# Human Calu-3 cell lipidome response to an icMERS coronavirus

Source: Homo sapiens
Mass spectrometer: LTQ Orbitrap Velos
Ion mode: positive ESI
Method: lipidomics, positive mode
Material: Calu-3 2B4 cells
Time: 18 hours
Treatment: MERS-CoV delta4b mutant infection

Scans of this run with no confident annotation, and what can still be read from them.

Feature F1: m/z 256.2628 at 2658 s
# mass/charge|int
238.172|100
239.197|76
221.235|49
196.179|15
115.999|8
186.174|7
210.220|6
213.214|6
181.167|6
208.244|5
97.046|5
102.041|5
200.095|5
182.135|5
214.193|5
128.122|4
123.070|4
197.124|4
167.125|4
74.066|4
Tentative composition C16H34NO+. This scan alone may not settle the call. Some main peaks are unassigned, so the spectrum may be mixed.

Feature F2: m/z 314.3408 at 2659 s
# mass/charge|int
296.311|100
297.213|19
Tentative composition C20H44NO+. This scan alone may not settle the call. Some main peaks are unassigned, so the spectrum may be mixed.

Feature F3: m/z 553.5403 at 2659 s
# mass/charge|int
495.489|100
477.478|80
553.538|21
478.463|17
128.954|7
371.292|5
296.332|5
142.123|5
Candidate ion formulas, none certain: C33H69N4O2+ (score 0.21, explains 50%).

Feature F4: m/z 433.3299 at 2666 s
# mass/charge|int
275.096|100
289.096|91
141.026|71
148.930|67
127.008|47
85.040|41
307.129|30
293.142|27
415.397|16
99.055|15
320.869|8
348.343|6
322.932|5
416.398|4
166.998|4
Tentative composition C27H45O4+. This scan alone may not settle the call. Some main peaks are unassigned, so the spectrum may be mixed.

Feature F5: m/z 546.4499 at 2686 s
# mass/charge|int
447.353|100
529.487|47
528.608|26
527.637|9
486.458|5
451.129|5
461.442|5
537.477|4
Tentative composition C34H60NO4+. This scan alone may not settle the call.

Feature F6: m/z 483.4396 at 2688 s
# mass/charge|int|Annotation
97.101|100|C7H13+
375.362|76|
111.117|67|C8H15+
393.371|64|
365.378|59|C25H49O+
123.117|56|C9H15+
464.486|52|
109.101|50|C8H13+
267.268|45|C18H35O+
95.085|44|C7H11+
357.351|44|
153.127|29|C10H17O+
465.485|27|
356.385|22|
312.318|22|
155.891|22|
422.386|21|
261.731|20|
97.088|20|
274.994|19|
370.086|19|
150.096|18|
Tentative composition C30H59O4+. This scan alone may not settle the call. Confidence 0.78.
Chance of each structure for C30H58O4 [M+H]+: 0.07 CCCCCCCCCCC(O)C1CCC(C2CCC(C(O)CCCCCCCCCC)O2)O1; 0.03 CCCCCCCCCCC(O)C1CCC(C2CCC(C(O)CCCC(CCC)CCC)O2)O1; 0.03 CCCC(CCC)CCCC(O)C1CCC(C2CCC(C(O)CCCC(CCC)CCC)O2)O1; 0.03 CCCCCCCCCCCCCCC(O)C1CCC(C2CCC(C(O)CCCCCC)O2)O1; 0.84 not listed

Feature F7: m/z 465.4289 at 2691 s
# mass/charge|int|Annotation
375.362|100|C26H47O+ (C4H10O2 lost)
97.101|91|C7H13+
393.373|73|C26H49O2+ (C4H8O lost)
111.117|66|C8H15+
365.378|46|C25H49O+
109.101|45|C8H13+
95.085|43|C7H11+
465.432|39|C30H57O3+ precursor
357.352|35|
123.117|34|C9H15+
125.133|29|C9H17+
347.367|26|C25H47+
411.383|22|C26H51O3+ (C4H6 lost)
137.133|20|C10H17+
135.117|15|C10H15+
149.133|15|C11H17+
151.148|14|C11H19+
121.101|14|C9H13+
163.148|12|C12H19+
165.164|10|C12H21+
139.112|10|C9H15O+
153.128|9|C10H17O+
167.143|9|C11H19O+
177.164|8|C13H21+
181.159|8|C12H21O+
179.143|8|C12H19O+
191.180|7|C14H23+
179.180|7|C13H23+
189.164|7|C14H21+
161.133|7|C12H17+
195.175|7|C13H23O+
305.284|7|C21H37O+
175.148|7|C13H19+
139.148|6|C10H19+
291.268|6|C20H35O+
277.253|6|C19H33O+
Tentative composition C30H57O3+. Confidence 0.58.

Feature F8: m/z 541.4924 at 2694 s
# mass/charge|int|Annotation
523.457|100|
524.540|48|
483.477|23|C31H63O3+ (CH2N2O lost)
481.373|13|
505.667|10|
284.331|10|C19H42N+
506.538|8|
485.543|8|
456.554|6|
381.255|6|
296.364|6|
258.194|5|
482.437|5|
137.074|4|
347.106|4|
383.364|4|C23H47N2O2+
309.270|4|
Tentative composition C32H65N2O4+. This scan alone may not settle the call. Confidence 0.79.

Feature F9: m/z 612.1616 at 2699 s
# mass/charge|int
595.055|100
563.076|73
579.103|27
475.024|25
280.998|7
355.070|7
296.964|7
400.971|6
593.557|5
Reads as siloxane background ion. This scan alone may not settle the call. Confidence 0.93.

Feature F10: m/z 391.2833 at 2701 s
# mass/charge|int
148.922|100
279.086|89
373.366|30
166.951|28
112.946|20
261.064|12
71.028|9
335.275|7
Tentative composition C24H39O4+. Some main peaks are unassigned, so the spectrum may be mixed.

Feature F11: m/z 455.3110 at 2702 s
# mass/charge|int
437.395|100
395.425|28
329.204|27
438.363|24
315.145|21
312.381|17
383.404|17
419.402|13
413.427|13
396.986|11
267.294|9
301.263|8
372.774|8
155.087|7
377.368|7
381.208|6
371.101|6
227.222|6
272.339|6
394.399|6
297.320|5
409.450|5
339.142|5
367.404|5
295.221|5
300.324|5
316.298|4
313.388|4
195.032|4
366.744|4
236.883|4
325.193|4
Tentative composition C27H44NaO4+. This ion alone may not settle the call.

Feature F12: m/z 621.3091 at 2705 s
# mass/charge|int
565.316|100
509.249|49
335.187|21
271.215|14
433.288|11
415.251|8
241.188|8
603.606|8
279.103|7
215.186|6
Ion formula C33H51O7P2+; adduct and structure open. This scan alone may not settle the call.

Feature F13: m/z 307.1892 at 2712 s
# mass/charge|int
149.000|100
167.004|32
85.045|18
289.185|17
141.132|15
Ion formula C18H27O4+; adduct and structure open. This scan alone may not settle the call. Some main peaks are unassigned, so the spectrum may be mixed.

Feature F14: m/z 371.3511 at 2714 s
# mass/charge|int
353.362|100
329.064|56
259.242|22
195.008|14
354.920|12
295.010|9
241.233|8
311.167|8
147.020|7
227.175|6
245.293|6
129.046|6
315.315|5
Tentative composition C23H47O3+. This ion alone may not settle the call. Some main peaks are unassigned, so the spectrum may be mixed.

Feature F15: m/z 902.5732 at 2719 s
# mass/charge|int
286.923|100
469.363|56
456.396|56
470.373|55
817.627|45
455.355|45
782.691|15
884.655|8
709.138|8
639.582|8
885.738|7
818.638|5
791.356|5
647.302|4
Tentative composition C47H85NO13P+. This ion alone may not settle the call.

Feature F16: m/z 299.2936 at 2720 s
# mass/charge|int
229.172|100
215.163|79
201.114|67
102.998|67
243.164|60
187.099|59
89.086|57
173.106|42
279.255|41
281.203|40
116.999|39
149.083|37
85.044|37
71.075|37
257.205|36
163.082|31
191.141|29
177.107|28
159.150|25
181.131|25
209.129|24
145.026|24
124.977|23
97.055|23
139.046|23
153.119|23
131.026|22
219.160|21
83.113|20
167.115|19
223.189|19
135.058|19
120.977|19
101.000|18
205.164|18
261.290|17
Tentative composition C19H39O2+. Some main peaks are unassigned, so the spectrum may be mixed.
